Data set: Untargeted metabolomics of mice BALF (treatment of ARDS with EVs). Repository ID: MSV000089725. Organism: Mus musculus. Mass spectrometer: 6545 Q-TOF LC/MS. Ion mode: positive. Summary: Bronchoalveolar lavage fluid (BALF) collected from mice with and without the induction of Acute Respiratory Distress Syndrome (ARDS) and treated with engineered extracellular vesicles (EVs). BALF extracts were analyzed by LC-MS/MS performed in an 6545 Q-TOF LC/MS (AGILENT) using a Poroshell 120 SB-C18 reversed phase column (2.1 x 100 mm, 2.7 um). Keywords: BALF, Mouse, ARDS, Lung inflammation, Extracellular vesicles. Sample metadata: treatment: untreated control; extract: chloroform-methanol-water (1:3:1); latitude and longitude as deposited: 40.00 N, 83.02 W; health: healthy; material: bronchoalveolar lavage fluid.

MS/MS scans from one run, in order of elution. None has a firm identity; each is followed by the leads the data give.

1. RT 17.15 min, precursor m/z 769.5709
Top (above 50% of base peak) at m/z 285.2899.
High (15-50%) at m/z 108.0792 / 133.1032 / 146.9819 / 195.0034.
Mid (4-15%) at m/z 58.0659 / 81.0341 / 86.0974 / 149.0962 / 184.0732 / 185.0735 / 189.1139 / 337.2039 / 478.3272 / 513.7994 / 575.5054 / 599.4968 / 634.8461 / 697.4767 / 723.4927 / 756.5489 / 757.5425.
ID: Not annotated.

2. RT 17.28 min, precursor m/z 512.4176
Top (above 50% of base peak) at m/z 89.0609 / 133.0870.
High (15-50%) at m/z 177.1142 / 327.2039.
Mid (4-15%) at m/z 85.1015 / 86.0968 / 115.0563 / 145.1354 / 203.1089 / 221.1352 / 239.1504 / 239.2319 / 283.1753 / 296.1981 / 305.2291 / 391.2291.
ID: The ion is C26H58NO8+. This scan alone may not settle the call.

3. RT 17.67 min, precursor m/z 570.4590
Top (above 50% of base peak) at m/z 89.0598 [C4H9O2+] / 133.0861 [C6H13O3+].
High (15-50%) at m/z 177.1121 [C8H17O4+] / 371.2271 [C16H35O9+ loss of C13H29N].
Mid (4-15%) at m/z 57.0691 [C4H9+] / 71.0823 / 131.0684 / 159.0803 [C11H11O+] / 195.0962 / 221.1401 / 232.1077 / 258.1363 / 478.3276 / 542.9681.
ID: Ion formula probably C29H64NO9+. The call may need more than this one scan.
Structure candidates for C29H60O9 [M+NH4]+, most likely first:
  CCCCCCCCCCCCCOCCOCCOCCOCCOCCOCCOCCOCCO, p=15%
  other, p=85%

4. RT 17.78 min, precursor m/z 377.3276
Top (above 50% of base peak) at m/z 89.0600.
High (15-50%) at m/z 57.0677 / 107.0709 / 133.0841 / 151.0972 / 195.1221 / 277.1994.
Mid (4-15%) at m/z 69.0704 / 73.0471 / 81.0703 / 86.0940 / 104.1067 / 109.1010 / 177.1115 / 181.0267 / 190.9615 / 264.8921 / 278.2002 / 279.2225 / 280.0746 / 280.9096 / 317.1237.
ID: Ion formula probably C21H45O5+. This scan alone may not settle the call.

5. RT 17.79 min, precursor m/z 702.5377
Top (above 50% of base peak) at m/z 89.0592 [C4H9O2+] / 133.0868 [C6H13O3+] / 177.1110.
High (15-50%) at m/z 184.0746 / 503.3100.
Mid (4-15%) at m/z 57.0690 / 93.0700 [C7H9+] / 119.0860 [C9H11+] / 131.0660 / 141.1658 / 147.0666 / 161.0856 / 187.1115 [C13H15O+] / 217.1613 / 228.1451 / 353.2186 [C16H33O8+] / 364.2625 [C25H34NO+] / 370.3881 / 423.2505 / 429.0865 / 555.3231 / 702.5292 [precursor].
ID: Ion formula probably C35H76NO12+.

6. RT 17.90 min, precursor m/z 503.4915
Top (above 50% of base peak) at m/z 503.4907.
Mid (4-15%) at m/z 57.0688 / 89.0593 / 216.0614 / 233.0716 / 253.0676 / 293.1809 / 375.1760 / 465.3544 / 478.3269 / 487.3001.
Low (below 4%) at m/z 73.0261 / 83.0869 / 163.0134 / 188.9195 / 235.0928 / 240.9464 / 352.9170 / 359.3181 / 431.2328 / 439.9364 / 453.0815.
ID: Not annotated.

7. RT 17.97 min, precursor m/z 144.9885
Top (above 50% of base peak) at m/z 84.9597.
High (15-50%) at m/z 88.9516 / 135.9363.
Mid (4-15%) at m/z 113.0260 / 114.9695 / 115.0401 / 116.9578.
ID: Likely inorganic or metal-containing ion.

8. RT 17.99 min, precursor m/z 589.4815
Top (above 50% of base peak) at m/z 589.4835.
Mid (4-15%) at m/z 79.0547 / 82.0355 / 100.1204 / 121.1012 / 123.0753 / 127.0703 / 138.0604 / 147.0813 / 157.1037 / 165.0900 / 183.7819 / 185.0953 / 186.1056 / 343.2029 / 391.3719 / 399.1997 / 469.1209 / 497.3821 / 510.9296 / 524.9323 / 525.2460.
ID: Unknown.
